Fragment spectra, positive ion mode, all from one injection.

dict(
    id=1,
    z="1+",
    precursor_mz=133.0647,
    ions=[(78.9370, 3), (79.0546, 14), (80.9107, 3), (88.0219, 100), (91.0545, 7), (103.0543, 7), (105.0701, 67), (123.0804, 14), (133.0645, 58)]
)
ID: Composition C9H9O+; not identified further. RT = 5.3 min

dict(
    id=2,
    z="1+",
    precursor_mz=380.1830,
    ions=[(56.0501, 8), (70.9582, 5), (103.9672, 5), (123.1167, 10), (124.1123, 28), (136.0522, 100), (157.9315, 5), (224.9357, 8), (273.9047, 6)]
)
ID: Low-mass fragments fit 124.1123 C8H14N+, 123.1167 C9H15+. Ranked ion formulas (unconfirmed): C17H31ClNO6+ (score 0.09, explains 56%). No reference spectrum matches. RT = 4.6 min

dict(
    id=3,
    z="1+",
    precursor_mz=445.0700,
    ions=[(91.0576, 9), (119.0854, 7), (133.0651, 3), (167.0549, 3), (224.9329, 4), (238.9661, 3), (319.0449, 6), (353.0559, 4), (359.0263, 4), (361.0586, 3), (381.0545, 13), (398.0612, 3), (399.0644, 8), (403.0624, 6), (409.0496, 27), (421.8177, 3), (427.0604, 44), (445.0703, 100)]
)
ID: Precursor loses H2O to 427.0604, 2 H2O to 409.0496, CH2O2 to 399.0644, CH2O2 + H2O to 381.0545. Low-mass fragments fit 119.0854 C9H11+. Ranked ion formulas (unconfirmed): C20H17N2O8S+ (score 0.39, explains 72%). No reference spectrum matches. RT = 4.0 min

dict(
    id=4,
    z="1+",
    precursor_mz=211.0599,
    ions=[(67.0182, 2), (70.0655, 4), (86.0967, 5), (109.0284, 2), (151.0389, 10, "C8H7O3+ (C2H4O2 lost)"), (153.0180, 2), (175.0387, 6, "C10H7O3+ (2 H2O lost)"), (193.0493, 100, "C10H9O4+ (H2O lost)"), (211.0600, 49, "C10H11O5+ (precursor)")]
)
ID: Likely 2,4-diacetylphloroglucinol, CC(=O)c1c(O)cc(O)c(C(C)=O)c1O (C10H10O5, [M+H]+). Likely class: Organooxygen compounds. RT = 4.8 min.
Candidates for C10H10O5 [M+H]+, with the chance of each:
2,4-diacetylphloroglucinol, CC(=O)c1c(O)cc(O)c(C(C)=O)c1O 0.78
none of these 0.22

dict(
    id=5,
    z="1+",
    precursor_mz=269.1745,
    ions=[(57.0706, 17, "C4H9+"), (73.0653, 7, "C4H9O+"), (74.8931, 5), (83.0859, 4, "C6H11+"), (95.0859, 8, "C7H11+"), (107.0855, 6, "C8H11+"), (109.1015, 32, "C8H13+"), (125.0952, 5, "C8H13O+"), (135.0804, 13, "C9H11O+"), (137.0963, 13, "C9H13O+"), (139.0751, 19, "C8H11O2+"), (149.1326, 16, "C11H17+"), (151.1480, 15, "C11H19+"), (167.1432, 13, "C11H19O+"), (191.1430, 10, "C13H19O+ (C2H6O3 lost)"), (193.1584, 8, "C13H21O+ (C2H4O3 lost)"), (195.1378, 100, "C12H19O2+ (C3H6O2 lost)"), (269.1747, 4, "C15H25O4+ (precursor)")]
)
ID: Likely formula C15H24O4 ([M+H]+, ion C15H25O4+). RT = 5.0 min

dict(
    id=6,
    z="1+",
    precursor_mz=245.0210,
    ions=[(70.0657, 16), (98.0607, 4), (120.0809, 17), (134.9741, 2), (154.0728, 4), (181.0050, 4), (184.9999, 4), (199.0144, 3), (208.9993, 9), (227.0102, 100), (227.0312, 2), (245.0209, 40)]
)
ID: Precursor loses H2O to 227.0102. No formula scored well. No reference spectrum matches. RT = 4.4 min

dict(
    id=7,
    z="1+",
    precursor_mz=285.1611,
    ions=[(57.0705, 11, "C4H9+"), (91.0544, 1, "C7H7+"), (153.0039, 1), (155.0263, 1), (171.0140, 8), (173.0364, 2, "C7H10O3P+"), (181.0776, 1), (197.0723, 5), (211.0880, 5), (219.0820, 1), (219.1074, 3), (229.0985, 24, "C11H18O3P+ (C4H8 lost)"), (235.1243, 1), (237.0975, 1), (237.1402, 1), (253.1344, 2), (267.1504, 1), (285.1608, 100, "C15H26O3P+ (precursor)")]
)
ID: Likely formula C15H25O3P ([M+H]+, ion C15H26O3P+). This scan alone may not settle the call. RT = 5.7 min.
Candidates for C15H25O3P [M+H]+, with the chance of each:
(2,4-ditert-butylphenoxy)-methylphosphinic acid, CC(C)(C)c1ccc(OP(C)(=O)O)c(C(C)(C)C)c1 0.26
(2,4-ditert-butylphenyl) methyl hydrogen phosphite, COP(O)Oc1ccc(C(C)(C)C)cc1C(C)(C)C 0.15
none of these 0.59

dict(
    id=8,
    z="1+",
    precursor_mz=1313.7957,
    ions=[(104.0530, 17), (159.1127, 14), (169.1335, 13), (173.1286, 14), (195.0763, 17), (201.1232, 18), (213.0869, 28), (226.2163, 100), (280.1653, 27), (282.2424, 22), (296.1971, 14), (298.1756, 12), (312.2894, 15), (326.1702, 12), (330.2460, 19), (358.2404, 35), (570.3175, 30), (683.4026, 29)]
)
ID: Low-mass fragments fit 173.1286 C8H17N2O2+, 169.1335 C9H17N2O+, 159.1127 C7H15N2O2+. No formula scored well. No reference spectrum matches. RT = 5.9 min

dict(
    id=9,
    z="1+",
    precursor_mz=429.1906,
    ions=[(69.0341, 4), (81.0340, 8, "C5H5O+"), (91.0577, 5), (105.0704, 4), (119.0857, 20, "C9H11+"), (123.0808, 3), (133.0648, 100, "C9H9O+"), (303.3289, 3), (359.0287, 4)]
)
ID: Tentative composition C24H29O7+. RT = 4.3 min

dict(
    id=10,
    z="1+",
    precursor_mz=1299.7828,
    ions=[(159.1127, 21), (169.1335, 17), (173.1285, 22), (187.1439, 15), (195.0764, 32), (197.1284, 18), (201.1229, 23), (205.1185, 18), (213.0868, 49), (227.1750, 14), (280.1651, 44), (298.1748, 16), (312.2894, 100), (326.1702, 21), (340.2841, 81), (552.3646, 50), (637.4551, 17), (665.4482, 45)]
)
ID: Low-mass fragments fit 173.1285 C8H17N2O2+, 169.1335 C9H17N2O+, 159.1127 C7H15N2O2+. No formula scored well. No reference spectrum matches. RT = 5.9 min

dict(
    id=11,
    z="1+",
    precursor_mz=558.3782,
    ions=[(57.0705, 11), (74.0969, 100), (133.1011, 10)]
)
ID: Ranked ion formulas (unconfirmed): C33H52NO6+ (score 0.86, explains 83%). Assuming C33H52NO6+: fragments: 133.1011 C10H13+, 74.0969 C4H12N+, 57.0705 C4H9+. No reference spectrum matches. RT = 5.8 min

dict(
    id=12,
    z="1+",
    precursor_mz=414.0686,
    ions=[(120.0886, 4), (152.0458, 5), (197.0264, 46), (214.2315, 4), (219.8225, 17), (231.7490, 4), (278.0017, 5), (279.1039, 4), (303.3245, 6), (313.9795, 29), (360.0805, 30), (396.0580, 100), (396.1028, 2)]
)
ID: Precursor loses H2O to 396.0580. Ranked ion formulas (unconfirmed): C18H18FKN3O3S+ (score 0.50, explains 71%). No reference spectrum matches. RT = 5.3 min

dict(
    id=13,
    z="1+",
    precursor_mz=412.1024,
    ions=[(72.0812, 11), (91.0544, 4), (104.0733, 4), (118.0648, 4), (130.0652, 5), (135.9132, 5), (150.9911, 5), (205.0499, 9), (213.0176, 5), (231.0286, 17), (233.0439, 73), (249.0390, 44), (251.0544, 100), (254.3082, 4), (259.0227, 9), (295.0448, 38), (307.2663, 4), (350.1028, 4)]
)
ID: Low-mass fragments fit 130.0652 C9H8N+, 72.0812 C4H10N+. No formula scored well. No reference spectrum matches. RT = 4.3 min

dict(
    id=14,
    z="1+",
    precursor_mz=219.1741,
    ions=[(57.0706, 3, "C4H9+"), (69.0702, 2, "C5H9+"), (82.9453, 3), (93.0704, 3, "C7H9+"), (95.0491, 3, "C6H7O+"), (95.0855, 4, "C7H11+"), (107.0858, 3, "C8H11+"), (119.0857, 3, "C9H11+"), (121.1012, 7, "C9H13+ (C6H10O lost)"), (133.1010, 2, "C10H13+ (C5H10O lost)"), (135.1165, 2, "C10H15+ (C5H8O lost)"), (141.0004, 3), (149.1317, 3, "C11H17+ (C4H6O lost)"), (163.0762, 2), (163.1125, 3, "C11H15O+ (C4H8 lost)"), (177.1637, 3, "C13H21+ (C2H2O lost)"), (203.1430, 23, "C14H19O+ (CH4 lost)"), (219.1741, 100, "C15H23O+ (precursor)")]
)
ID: Tentatively 3,5-Di-tert-butyl-4-hydroxybenzyl alcohol, CC(C)(C)c1cc(CO)cc(C(C)(C)C)c1O (C15H24O2, [M+H-H2O]+). Likely class: Benzene and substituted derivatives. RT = 5.4 min.
Candidates, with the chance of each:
3,5-Di-tert-butyl-4-hydroxybenzyl alcohol, CC(C)(C)c1cc(CO)cc(C(C)(C)C)c1O as [M+H-H2O]+ 0.59
2,6-di-tert-butyl-4-methoxyphenol, COc1cc(C(C)(C)C)c(O)c(C(C)(C)C)c1 as [M+H-H2O]+ 0.04
3,5-Di-tert-butylbenzaldehyde, CC(C)(C)c1cc(C=O)cc(C(C)(C)C)c1 as [M+H]+ 0.03
none of these 0.34

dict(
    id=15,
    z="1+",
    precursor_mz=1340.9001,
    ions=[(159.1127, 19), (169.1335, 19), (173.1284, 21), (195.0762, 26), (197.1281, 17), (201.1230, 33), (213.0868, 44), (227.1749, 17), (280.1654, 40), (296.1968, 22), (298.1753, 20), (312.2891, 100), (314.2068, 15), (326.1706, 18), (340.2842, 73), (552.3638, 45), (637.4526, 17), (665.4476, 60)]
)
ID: Low-mass fragments fit 173.1284 C8H17N2O2+, 169.1335 C9H17N2O+, 159.1127 C7H15N2O2+. No formula scored well. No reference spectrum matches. RT = 6.1 min

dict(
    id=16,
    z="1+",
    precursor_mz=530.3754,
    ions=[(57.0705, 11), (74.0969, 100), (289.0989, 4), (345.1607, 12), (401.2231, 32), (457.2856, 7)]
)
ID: Low-mass fragments fit 74.0969 C4H12N+. Ranked ion formulas (unconfirmed): C32H53NO3P+ (score 0.22, explains 84%). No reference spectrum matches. RT = 6.2 min

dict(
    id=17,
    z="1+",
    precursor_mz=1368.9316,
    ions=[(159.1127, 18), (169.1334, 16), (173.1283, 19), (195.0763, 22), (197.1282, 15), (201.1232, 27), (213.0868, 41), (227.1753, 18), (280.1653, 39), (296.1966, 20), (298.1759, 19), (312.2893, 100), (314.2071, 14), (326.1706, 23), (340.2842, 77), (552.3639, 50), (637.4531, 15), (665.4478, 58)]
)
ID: Low-mass fragments fit 173.1283 C8H17N2O2+, 169.1334 C9H17N2O+, 159.1127 C7H15N2O2+. No formula scored well. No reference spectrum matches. RT = 6.1 min

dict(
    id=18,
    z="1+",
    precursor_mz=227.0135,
    ions=[(156.0680, 68), (164.0259, 12, "C9H7ClN+ (CH2ClN lost)"), (191.0367, 100, "C10H8ClN2+ (HCl lost)"), (192.0445, 48, "C10H9ClN2+•"), (227.0134, 42, "C10H9Cl2N2+ (precursor)")]
)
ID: Tentatively aminopyrrolnitrin, Nc1c(Cl)cccc1-c1c[nH]cc1Cl (C10H8Cl2N2, [M+H]+). RT = 4.6 min.
Candidates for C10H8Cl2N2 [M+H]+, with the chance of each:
aminopyrrolnitrin, Nc1c(Cl)cccc1-c1c[nH]cc1Cl 0.68
none of these 0.32

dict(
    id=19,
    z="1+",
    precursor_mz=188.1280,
    ions=[(55.0185, 2), (55.0549, 27, "C4H7+"), (57.0705, 3), (67.0549, 3), (69.0341, 2), (69.0704, 6, "C5H9+"), (79.0548, 3), (81.0704, 3), (83.0860, 20, "C6H11+"), (86.0606, 3), (91.0577, 3), (97.1015, 43, "C7H13+ (C2H5NO3 lost)"), (100.1125, 2), (107.0857, 7, "C8H11+ (CH7NO3 lost)"), (125.0962, 32, "C8H13O+ (CH5NO2 lost)"), (142.1225, 6, "C8H16NO+ (CH2O2 lost)"), (149.0449, 18), (167.0553, 100)]
)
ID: Composition C9H18NO3+; not identified further. RT = 5.7 min

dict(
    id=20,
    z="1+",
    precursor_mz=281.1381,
    ions=[(67.0546, 2), (73.0471, 3), (83.0493, 3), (91.0579, 6), (95.0492, 4), (95.0858, 2), (105.0699, 3), (107.0853, 4), (113.0594, 3), (133.0647, 100, "C9H9O+"), (151.0752, 3), (220.8507, 2), (220.8768, 3), (266.9984, 9)]
)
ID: Likely formula C15H20O5 ([M+H]+, ion C15H21O5+). RT = 5.3 min

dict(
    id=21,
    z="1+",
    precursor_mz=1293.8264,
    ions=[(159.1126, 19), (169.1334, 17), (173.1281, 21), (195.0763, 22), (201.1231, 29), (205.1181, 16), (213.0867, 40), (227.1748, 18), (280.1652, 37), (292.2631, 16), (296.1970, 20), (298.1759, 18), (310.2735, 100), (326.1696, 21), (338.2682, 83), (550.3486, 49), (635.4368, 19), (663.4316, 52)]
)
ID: Low-mass fragments fit 173.1281 C8H17N2O2+, 169.1334 C9H17N2O+, 159.1126 C7H15N2O2+. No formula scored well. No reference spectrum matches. RT = 6.0 min

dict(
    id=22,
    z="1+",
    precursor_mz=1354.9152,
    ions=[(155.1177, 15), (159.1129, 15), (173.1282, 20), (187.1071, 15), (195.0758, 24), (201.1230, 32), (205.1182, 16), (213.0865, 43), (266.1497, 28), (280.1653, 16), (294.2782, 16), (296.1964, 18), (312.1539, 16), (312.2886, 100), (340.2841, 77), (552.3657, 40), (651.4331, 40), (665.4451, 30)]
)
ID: Low-mass fragments fit 173.1282 C8H17N2O2+, 159.1129 C7H15N2O2+, 155.1177 C8H15N2O+. No formula scored well. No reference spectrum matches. RT = 6.0 min

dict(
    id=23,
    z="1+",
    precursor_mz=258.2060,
    ions=[(57.0705, 29, "C4H9+"), (86.0968, 100, "C5H12N+"), (127.1123, 8, "C8H15O+"), (132.1019, 46, "C6H14NO2+"), (224.9120, 5), (224.9356, 7), (230.0456, 5)]
)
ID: Tentatively Leu-C8:0, CCCCCCCC(=O)NC(CC(C)C)C(=O)O or a related isomer (C14H27NO3, [M+H]+). RT = 4.6 min.
Candidates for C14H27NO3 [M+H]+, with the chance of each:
Leu-C8:0, CCCCCCCC(=O)NC(CC(C)C)C(=O)O 0.60
none of these 0.40

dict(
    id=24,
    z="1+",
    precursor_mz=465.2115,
    ions=[(193.0497, 43, "C10H9O4+"), (211.0599, 100, "C10H11O5+"), (218.9077, 42), (303.3358, 9), (430.7371, 6)]
)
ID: Tentative composition C24H33O9+. RT = 4.1 min

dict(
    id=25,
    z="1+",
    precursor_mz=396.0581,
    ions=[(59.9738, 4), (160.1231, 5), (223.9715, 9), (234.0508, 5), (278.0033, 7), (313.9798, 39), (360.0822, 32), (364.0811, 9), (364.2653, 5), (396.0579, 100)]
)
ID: Precursor loses HCl to 360.0822. No formula scored well. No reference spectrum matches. RT = 5.3 min

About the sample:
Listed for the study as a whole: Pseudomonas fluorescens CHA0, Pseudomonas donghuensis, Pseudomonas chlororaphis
Instrument: Q Exactive HF
Preparation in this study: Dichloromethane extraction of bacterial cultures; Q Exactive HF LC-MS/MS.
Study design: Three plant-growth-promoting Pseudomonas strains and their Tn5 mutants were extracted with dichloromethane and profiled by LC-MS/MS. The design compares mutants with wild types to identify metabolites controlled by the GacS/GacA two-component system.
Sample: extract: dichloromethane
Project: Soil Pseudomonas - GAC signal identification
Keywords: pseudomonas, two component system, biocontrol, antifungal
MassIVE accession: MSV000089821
